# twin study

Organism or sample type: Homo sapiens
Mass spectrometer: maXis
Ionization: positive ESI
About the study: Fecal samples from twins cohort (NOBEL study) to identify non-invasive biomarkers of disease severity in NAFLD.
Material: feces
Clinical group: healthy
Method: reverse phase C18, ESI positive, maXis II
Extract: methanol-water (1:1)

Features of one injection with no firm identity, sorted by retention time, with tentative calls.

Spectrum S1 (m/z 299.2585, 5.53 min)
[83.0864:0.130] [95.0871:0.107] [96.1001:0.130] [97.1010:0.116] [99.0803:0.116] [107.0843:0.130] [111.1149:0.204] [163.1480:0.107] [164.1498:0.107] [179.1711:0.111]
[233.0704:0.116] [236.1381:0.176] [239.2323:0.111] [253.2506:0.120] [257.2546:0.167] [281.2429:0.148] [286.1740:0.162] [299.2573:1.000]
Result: Ion formula probably C18H35O3+. Some main peaks are unassigned, so the spectrum may be mixed.

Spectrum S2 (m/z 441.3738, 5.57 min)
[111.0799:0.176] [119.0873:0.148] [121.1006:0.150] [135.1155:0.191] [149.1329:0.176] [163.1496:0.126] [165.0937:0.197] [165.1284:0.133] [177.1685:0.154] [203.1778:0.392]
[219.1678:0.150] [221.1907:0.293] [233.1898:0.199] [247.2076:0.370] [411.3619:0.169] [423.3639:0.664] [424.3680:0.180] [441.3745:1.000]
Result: Ion formula probably C30H49O2+.

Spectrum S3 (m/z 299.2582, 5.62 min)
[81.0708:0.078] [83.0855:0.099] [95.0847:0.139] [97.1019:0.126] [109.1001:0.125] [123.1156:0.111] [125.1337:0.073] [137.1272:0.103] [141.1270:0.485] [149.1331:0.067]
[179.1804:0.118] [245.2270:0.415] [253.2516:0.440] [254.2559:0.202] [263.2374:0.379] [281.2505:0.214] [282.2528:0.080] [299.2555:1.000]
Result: Losses from the precursor: 2 H2O to 263.2374, CH2O2 to 253.2516, 3 H2O to 245.2270. Tentative formulas, best first: C18H35O3+, score 0.91. Assuming C18H35O3+: fragments: 263.2374 C18H31O+, 253.2516 C17H33O+, 245.2270 C18H29+, 149.1331 C11H17+, 141.1270 C9H17O+, 109.1001 C8H13+, 97.1019 C7H13+, 95.0847 C7H11+, 83.0855 C6H11+.

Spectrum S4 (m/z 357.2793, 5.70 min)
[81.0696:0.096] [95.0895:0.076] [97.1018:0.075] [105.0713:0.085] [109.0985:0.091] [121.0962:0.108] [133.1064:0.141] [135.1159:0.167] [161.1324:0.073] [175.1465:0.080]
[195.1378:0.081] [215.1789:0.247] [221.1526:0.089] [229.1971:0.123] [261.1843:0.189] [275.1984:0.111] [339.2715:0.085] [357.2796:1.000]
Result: The ion is C24H37O2+.

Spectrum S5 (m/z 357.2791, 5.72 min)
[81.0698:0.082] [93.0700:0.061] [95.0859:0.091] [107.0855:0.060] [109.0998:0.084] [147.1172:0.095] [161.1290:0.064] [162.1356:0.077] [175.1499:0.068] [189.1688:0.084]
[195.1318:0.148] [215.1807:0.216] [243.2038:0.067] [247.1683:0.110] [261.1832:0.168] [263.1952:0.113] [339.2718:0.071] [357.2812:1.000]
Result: Low-mass fragments fit 147.1172 C11H15+, 107.0855 C8H11+, 95.0859 C7H11+, 93.0700 C7H9+, 81.0698 C6H9+.

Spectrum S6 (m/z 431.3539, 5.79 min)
[97.0990:0.048] [123.1174:0.061](C9H15+) [151.0751:0.604](C9H11O2+) [152.0760:0.037] [177.0938:0.042] [181.1557:0.037] [191.1073:0.049](C12H15O2+) [203.1100:0.102] [205.1214:0.065](C13H17O2+) [217.1347:0.054]
[221.1172:0.166](C13H17O3+) [222.1192:0.053] [231.1374:0.047](C15H19O2+) [249.2590:0.044] [413.3154:0.049] [413.3453:0.148] [414.3547:0.061] [431.3519:1.000](precursor)
Result: The ion is C28H47O3+. This scan alone may not settle the call. (p = 0.91)

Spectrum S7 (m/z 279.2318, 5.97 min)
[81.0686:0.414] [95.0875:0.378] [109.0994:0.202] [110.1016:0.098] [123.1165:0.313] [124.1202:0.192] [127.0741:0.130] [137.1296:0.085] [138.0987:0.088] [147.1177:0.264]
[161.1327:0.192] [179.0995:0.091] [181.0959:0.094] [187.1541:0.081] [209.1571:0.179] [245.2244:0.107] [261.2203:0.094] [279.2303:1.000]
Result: The ion is C18H31O2+.

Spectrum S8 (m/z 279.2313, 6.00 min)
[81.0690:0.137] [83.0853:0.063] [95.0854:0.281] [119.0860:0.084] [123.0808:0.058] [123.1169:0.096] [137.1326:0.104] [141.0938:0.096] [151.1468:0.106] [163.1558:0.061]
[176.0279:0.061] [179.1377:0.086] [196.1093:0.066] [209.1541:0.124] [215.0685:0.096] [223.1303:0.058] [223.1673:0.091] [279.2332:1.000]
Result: The ion is C18H31O2+.

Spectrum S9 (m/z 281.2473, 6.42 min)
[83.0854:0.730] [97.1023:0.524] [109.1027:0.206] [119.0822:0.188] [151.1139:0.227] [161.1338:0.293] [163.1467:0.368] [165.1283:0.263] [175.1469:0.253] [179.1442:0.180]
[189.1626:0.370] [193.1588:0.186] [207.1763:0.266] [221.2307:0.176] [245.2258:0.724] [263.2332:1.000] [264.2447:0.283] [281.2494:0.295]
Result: The ion is C18H33O2+. This scan alone may not settle the call.

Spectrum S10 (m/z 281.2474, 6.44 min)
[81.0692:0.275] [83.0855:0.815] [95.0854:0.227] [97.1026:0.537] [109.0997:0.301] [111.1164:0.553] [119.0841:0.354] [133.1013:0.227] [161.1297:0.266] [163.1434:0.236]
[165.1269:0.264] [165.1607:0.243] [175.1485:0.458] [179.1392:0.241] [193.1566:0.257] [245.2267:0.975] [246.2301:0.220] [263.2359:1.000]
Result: The ion is C18H33O2+. This scan alone may not settle the call.

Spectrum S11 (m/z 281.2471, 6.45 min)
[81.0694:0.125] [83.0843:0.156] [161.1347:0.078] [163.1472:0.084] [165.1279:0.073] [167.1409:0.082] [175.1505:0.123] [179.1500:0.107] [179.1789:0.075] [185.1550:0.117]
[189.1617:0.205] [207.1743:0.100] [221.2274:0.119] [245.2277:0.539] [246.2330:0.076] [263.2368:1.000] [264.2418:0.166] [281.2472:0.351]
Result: The ion is C18H33O2+. This scan alone may not settle the call.

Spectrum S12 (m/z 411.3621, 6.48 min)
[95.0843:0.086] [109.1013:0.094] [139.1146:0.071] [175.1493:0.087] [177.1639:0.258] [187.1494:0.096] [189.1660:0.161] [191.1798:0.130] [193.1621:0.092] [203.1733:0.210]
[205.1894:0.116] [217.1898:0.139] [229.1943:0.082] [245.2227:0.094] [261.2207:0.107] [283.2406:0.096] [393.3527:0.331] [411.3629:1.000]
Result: The ion is C29H47O+.

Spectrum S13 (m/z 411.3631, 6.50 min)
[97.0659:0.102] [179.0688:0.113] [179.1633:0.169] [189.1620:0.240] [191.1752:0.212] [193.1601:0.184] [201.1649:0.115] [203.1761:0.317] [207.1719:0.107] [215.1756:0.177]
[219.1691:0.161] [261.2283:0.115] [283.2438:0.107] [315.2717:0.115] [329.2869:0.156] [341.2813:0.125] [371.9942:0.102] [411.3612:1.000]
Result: Ion formula probably C29H47O+. This scan alone may not settle the call.

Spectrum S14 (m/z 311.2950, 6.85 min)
[81.0710:0.177] [83.0859:0.533](C6H11+) [95.0853:0.308](C7H11+) [97.0655:0.181](C6H9O+) [97.1010:0.453](C7H13+) [107.0839:0.177] [109.1021:0.230] [111.1168:0.334](C8H15+) [121.1004:0.380](C9H13+) [125.0963:0.223](C8H13O+)
[135.1168:0.302](C10H15+) [139.1109:0.229](C9H15O+) [149.1328:0.228](C11H17+) [163.1472:0.212](C12H19+) [247.2431:1.000] [265.2537:0.851] [266.2595:0.196] [311.2950:0.381](precursor)
Result: The ion is C20H39O2+. Likely class: Fatty Acyls. (p = 1.00)

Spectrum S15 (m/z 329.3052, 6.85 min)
[83.0857:0.346](C6H11+) [97.0647:0.152](C6H9O+) [97.0991:0.274] [107.0863:0.147](C8H11+) [109.1015:0.190](C8H13+) [111.1164:0.407](C8H15+) [121.1013:0.204](C9H13+) [135.1169:0.275](C10H15+) [139.1111:0.167](C9H15O+) [149.1328:0.196](C11H17+)
[163.1481:0.189](C12H19+) [181.1564:0.182] [247.2431:1.000] [248.2489:0.387] [265.2536:0.781] [266.2570:0.216] [311.2950:0.559](C20H39O2+ loss of H2O) [312.2989:0.147]
Result: Likely formula C20H40O3 ([M+H]+, ion C20H41O3+). Likely class: Fatty Acyls. (p = 0.96).
Structure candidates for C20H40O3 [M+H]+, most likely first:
- 0.09 ethyl 12-hydroxyoctadecanoate, CCCCCCC(O)CCCCCCCCCCC(=O)OCC
- 0.07 ethyl 10-hydroxyoctadecanoate, CCCCCCCCC(O)CCCCCCCCC(=O)OCC
- 0.06 ethyl 9-hydroxyoctadecanoate, CCCCCCCCCC(O)CCCCCCCC(=O)OCC
- 0.78 not listed

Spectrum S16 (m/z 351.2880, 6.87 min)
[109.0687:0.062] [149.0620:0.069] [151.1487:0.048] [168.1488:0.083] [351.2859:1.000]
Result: Ion formula probably C20H40NaO3+. Another ion of the same compound would help confirm this.

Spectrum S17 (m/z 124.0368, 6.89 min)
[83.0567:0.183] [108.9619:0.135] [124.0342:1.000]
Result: Likely inorganic or metal-containing ion. This scan alone may not settle the call. (p = 0.59)

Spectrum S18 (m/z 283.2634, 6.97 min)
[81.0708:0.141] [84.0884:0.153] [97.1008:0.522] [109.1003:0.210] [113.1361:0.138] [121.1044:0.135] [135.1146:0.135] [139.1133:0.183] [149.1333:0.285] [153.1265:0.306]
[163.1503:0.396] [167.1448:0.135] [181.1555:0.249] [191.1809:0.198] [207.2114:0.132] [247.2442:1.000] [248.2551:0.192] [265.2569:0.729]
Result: The ion is C18H35O2+.

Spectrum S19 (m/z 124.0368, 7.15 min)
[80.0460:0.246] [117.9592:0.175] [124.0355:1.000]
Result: Likely inorganic or metal-containing ion. This scan alone may not settle the call. (p = 0.61)

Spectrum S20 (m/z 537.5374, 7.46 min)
[281.2955:0.533](C18H37N2+) [282.2788:0.771](C18H36NO+) [283.2817:0.222] [284.2775:0.043] [299.3063:0.928](C18H39N2O+) [300.3131:0.237] [519.5309:0.041] [537.5366:1.000](precursor)
Result: Tentatively N-[2-(hexadecanoylamino)ethyl]hexadecanamide, CCCCCCCCCCCCCCCC(=O)NCCNC(=O)CCCCCCCCCCCCCCC or a related isomer (C34H68N2O2, [M+H]+). Likely class: Fatty Acyls. (p = 0.65).
Structure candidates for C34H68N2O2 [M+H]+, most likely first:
- 0.65 N-[2-(hexadecanoylamino)ethyl]hexadecanamide, CCCCCCCCCCCCCCCC(=O)NCCNC(=O)CCCCCCCCCCCCCCC
- 0.35 not listed

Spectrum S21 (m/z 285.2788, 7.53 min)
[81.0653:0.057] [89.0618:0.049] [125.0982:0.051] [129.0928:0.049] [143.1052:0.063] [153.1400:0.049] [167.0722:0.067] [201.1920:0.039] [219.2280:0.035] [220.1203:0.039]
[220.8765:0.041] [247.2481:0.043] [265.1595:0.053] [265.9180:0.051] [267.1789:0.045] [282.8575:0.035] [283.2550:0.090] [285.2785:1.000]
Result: The ion is C18H37O2+. This scan alone may not settle the call.

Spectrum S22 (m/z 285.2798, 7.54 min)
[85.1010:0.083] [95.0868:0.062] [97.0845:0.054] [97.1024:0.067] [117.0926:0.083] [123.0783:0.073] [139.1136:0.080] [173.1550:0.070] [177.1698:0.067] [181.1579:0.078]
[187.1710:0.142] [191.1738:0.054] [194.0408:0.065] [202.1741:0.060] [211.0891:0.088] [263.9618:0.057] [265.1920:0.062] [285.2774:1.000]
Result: Ion formula probably C18H37O2+. This scan alone may not settle the call.

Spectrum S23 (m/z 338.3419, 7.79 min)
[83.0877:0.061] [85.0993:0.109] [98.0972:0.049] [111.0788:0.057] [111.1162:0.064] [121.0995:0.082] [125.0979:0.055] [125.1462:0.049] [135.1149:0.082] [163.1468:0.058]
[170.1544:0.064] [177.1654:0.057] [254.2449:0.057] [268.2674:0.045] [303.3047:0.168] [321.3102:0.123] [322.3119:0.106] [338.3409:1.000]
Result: Likely formula C22H43NO ([M+H]+, ion C22H44NO+).

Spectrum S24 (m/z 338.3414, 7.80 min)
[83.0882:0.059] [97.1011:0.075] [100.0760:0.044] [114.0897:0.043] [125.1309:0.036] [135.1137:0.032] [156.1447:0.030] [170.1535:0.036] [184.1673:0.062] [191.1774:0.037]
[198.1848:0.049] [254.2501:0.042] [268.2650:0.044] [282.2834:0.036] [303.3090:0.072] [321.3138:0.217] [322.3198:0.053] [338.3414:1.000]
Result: Likely the lipid FA 22:1 amide (C22H43NO, [M+H]+).

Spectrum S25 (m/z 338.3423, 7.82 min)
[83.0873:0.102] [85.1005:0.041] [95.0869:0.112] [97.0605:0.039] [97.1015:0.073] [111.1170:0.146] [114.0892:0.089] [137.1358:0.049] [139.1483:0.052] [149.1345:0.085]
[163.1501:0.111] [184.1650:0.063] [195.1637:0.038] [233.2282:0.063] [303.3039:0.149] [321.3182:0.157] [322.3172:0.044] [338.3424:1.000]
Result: The ion is C22H44NO+.
